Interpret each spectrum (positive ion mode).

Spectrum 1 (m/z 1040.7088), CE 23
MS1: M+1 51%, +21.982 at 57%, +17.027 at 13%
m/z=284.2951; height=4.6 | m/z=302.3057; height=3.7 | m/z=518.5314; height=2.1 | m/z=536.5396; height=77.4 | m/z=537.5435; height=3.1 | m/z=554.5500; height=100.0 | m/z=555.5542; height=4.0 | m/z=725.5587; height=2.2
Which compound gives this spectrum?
Ion formula C53H102NO18+; adduct and structure open. Some main peaks are unassigned, so the spectrum may be mixed. RT 406 s.

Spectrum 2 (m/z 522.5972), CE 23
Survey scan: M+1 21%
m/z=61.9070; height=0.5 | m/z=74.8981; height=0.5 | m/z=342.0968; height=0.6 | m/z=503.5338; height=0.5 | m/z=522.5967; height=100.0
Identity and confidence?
Best ion formula, uncertain: C36H76N+. RT 406 s.

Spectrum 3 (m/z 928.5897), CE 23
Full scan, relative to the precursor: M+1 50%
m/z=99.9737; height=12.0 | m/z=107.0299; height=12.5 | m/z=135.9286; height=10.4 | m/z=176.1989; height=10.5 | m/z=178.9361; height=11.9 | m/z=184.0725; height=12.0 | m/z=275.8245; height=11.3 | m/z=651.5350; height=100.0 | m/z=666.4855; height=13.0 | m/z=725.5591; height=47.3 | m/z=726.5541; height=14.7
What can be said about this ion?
Assigned ions: 666.4855 C38H69NO6P+, 651.5350 C43H71O4+, 184.0725 C5H15NO4P+. Best ion formula, uncertain: C49H87NO13P+. (p = 0.88). RT 407 s.

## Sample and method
Organism: Homo sapiens
MS platform: Thermo Orbitrap Exploris 240
Study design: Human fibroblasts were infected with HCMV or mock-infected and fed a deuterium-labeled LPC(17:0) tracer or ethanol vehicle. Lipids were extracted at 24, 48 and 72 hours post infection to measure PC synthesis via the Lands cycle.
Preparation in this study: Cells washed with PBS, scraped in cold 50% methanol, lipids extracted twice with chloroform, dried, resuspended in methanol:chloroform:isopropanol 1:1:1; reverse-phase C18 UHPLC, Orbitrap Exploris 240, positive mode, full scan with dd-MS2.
Treatment: mock infection
Strain: HFF-hTERT fibroblasts
Material: cultured fibroblast cells
Time: 24 hours post infection
Dataset: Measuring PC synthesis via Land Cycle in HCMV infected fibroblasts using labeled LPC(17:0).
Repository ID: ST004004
